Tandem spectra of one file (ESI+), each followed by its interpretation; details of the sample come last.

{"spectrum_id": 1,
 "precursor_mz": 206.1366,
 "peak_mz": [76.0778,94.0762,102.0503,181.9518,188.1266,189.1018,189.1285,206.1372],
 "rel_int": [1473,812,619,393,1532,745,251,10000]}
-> Tentatively Dexpanthenol, CC(C)(CO)C(O)C(=O)NCCCO (C9H19NO4, [M+H]+). RT 4.2 min.

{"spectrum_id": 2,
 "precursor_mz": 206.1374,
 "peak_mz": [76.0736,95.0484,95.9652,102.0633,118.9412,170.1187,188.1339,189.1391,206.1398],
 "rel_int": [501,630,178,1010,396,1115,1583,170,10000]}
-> Composition C9H20NO4+; not identified further. This scan alone may not settle the call. RT 4.2 min.

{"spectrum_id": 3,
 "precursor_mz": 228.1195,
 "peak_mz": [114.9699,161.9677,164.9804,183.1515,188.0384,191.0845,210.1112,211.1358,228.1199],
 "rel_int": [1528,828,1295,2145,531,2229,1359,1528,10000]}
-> Composition C9H19NNaO4+; not identified further. Another ion of the same compound would help confirm this. RT 4.2 min.

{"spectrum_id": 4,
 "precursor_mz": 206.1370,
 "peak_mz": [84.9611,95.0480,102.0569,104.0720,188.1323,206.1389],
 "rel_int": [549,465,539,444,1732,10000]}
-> C9H20NO4+; most likely C9H19NO4 as [M+H]+. No structure assigned. RT 4.2 min.

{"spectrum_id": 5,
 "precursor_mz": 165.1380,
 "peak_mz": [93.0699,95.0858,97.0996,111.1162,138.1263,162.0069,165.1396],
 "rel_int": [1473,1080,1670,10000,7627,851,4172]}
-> C10H17N2+; most likely C10H16N2 as [M+H]+. No structure assigned. RT 4.3 min.
Structure candidates for C10H16N2 [M+H]+, most likely first: 2,5-diisocyano-2,4-dimethylhexane, [C-]#[N+]C(C)C(C)CC(C)(C)[N+]#[C-] 0.08 | 2,5-diisocyano-2,5-dimethylhexane, [C-]#[N+]C(C)(C)CCC(C)(C)[N+]#[C-] 0.05 | something else 0.87
Fragment ions: 93.0699: C7H9+ (C3H8N2 lost) | 95.0858: C7H11+ (C3H6N2 lost) | 97.0996: C7H13+ (C3H4N2 lost) | 111.1162: C8H15+ (C2H2N2 lost) | 138.1263: C9H16N+ (HCN lost) | 165.1396: C10H17N2+ (precursor)

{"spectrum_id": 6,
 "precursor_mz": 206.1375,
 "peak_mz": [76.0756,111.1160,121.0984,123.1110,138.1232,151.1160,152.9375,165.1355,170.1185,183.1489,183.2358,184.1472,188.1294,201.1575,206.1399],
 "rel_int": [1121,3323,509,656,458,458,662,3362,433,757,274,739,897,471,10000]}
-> Tentative composition C9H20NO4+. This scan alone may not settle the call. RT 4.3 min.

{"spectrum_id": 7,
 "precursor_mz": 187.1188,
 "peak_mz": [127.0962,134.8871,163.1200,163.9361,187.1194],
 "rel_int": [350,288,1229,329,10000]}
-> Composition C10H16N2Na+; not identified further. Another ion of the same compound would help confirm this. RT 4.3 min.

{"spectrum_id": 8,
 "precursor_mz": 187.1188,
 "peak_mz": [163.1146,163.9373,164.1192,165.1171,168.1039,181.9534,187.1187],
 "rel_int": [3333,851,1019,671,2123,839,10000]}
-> Composition C10H16N2Na+; not identified further. Another ion of the same compound would help confirm this. RT 4.4 min.

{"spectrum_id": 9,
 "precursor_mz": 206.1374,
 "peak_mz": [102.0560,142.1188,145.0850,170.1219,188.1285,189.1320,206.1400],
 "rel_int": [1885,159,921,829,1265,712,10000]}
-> Tentatively Dexpanthenol, CC(C)(CO)C(O)C(=O)NCCCO or a related isomer (C9H19NO4, [M+H]+). RT 4.4 min.
Structure candidates for C9H19NO4 [M+H]+, most likely first: Dexpanthenol, CC(C)(CO)C(O)C(=O)NCCCO 0.16 | something else 0.84
Fragment ions: 102.0560: C4H8NO2+ | 145.0850: C7H13O3+ (C2H7NO lost) | 188.1285: C9H18NO3+ (H2O lost) | 206.1400: C9H20NO4+ (precursor)

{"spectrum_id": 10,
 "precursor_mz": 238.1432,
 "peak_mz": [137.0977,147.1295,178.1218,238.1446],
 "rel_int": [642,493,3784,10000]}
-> C13H20NO3+; most likely C13H19NO3 as [M+H]+. No structure assigned. This scan alone may not settle the call. RT 4.4 min.
Fragment ions: 137.0977: C9H13O+ | 178.1218: C11H16NO+ (C2H4O2 lost) | 238.1446: C13H20NO3+ (precursor)

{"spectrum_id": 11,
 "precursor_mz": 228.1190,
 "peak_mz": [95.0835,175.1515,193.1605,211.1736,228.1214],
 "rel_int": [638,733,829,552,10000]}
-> Tentative composition C9H19NNaO4+. Another ion of the same compound would help confirm this. RT 4.4 min.

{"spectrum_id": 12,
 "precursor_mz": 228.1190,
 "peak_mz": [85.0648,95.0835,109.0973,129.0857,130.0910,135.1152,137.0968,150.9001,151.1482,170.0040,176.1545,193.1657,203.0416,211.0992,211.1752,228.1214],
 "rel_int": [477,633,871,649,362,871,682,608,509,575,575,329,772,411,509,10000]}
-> Tentative composition C9H19NNaO4+. Another ion of the same compound would help confirm this. RT 4.5 min.

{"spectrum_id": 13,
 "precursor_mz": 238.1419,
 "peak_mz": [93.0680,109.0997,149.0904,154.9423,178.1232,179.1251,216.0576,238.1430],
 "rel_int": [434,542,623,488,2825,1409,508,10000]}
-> C13H20NO3+; most likely C13H19NO3 as [M+H]+. No structure assigned. This scan alone may not settle the call. RT 4.5 min.
Fragment ions: 93.0680: C7H9+ | 109.0997: C8H13+ | 178.1232: C11H16NO+ (C2H4O2 lost) | 238.1430: C13H20NO3+ (precursor)

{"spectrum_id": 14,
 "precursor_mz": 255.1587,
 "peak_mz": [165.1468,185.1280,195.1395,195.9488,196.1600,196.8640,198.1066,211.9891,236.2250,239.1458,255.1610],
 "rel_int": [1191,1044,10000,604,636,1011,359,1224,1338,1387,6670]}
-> C14H23O4+; most likely C14H22O4 as [M+H]+. No structure assigned. This scan alone may not settle the call. RT 4.5 min.
Fragment ions: 195.1395: C12H19O2+ (C2H4O2 lost) | 255.1610: C14H23O4+ (precursor)

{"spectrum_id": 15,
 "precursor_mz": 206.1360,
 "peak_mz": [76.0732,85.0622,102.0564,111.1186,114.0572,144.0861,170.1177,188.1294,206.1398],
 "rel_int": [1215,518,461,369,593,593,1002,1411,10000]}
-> Composition C9H20NO4+; not identified further. This scan alone may not settle the call. RT 4.6 min.

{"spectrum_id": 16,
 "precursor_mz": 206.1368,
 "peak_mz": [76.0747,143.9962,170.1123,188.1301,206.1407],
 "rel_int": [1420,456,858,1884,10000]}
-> Tentatively Dexpanthenol, CC(C)(CO)C(O)C(=O)NCCCO (C9H19NO4, [M+H]+). RT 4.7 min.
Structure candidates for C9H19NO4 [M+H]+, most likely first: Dexpanthenol, CC(C)(CO)C(O)C(=O)NCCCO 0.59 | CC(O)CNC(=O)C(O)C(C)(C)CO (in silico) 0.04 | something else 0.37
Fragment ions: 76.0747: C3H10NO+ | 188.1301: C9H18NO3+ (H2O lost) | 206.1407: C9H20NO4+ (precursor)

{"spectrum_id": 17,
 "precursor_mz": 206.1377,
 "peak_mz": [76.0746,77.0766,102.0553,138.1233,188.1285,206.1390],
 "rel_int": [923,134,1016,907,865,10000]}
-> Tentatively Dexpanthenol, CC(C)(CO)C(O)C(=O)NCCCO (C9H19NO4, [M+H]+). Class: Fatty Acyls. RT 4.7 min.
Structure candidates for C9H19NO4 [M+H]+, most likely first: Dexpanthenol, CC(C)(CO)C(O)C(=O)NCCCO 0.62 | something else 0.38
Fragment ions: 76.0746: C3H10NO+ | 102.0553: C4H8NO2+ | 188.1285: C9H18NO3+ (H2O lost) | 206.1390: C9H20NO4+ (precursor)

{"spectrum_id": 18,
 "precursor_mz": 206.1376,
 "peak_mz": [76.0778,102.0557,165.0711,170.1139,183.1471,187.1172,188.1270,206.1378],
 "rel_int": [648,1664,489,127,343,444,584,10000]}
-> Tentatively Dexpanthenol, CC(C)(CO)C(O)C(=O)NCCCO (C9H19NO4, [M+H]+). Class: Fatty Acyls. This scan alone may not settle the call. RT 4.7 min.
Structure candidates for C9H19NO4 [M+H]+, most likely first: Dexpanthenol, CC(C)(CO)C(O)C(=O)NCCCO 0.57 | something else 0.43
Fragment ions: 102.0557: C4H8NO2+ | 188.1270: C9H18NO3+ (H2O lost) | 206.1378: C9H20NO4+ (precursor)

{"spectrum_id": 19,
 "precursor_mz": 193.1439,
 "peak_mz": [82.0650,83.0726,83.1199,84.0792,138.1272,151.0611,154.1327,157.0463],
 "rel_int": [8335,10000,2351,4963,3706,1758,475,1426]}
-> Ranked ion formulas (unconfirmed): C10H17N4+ 0.57. The first would be C10H16N4 as [M+H]+. Under C10H17N4+: peaks explained: 154.1327 C8H16N3+, 138.1272 C9H16N+, 84.0792 C5H10N+, 82.0650 C5H8N+. RT 4.7 min.

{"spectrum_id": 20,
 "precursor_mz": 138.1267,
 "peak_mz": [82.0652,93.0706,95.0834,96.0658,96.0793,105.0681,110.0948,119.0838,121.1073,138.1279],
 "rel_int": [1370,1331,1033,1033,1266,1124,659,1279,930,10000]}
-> C9H16N+; most likely C9H15N as [M+H]+. No structure assigned. RT 4.7 min.

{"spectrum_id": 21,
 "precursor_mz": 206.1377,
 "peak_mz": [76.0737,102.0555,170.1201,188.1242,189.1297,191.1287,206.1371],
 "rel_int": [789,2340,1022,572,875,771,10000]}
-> [M+H]+ of C9H19NO4; probably Dexpanthenol, CC(C)(CO)C(O)C(=O)NCCCO or a near isomer. RT 4.8 min.

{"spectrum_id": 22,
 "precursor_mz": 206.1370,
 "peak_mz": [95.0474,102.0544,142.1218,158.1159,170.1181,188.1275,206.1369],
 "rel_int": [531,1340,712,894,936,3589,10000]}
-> Likely Dexpanthenol, CC(C)(CO)C(O)C(=O)NCCCO (C9H19NO4, [M+H]+). Class: Fatty Acyls. RT 4.9 min.
Structure candidates for C9H19NO4 [M+H]+, most likely first: Dexpanthenol, CC(C)(CO)C(O)C(=O)NCCCO 0.89 | something else 0.11
Fragment ions: 95.0474: C6H7O+ | 102.0544: C4H8NO2+ from *C(=O)NCCCO | 142.1218: C8H16NO+ (CH2O2 + H2O lost) | 158.1159: C8H16NO2+ (CH4O2 lost) | 170.1181: C9H16NO2+ (2 H2O lost) | 188.1275: C9H18NO3+ (H2O lost) | 206.1369: C9H20NO4+ (precursor)

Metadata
Mass spectrometer: maXis
Run type: blank
Data set: skin swabs
Tags: skin swabs, lesions
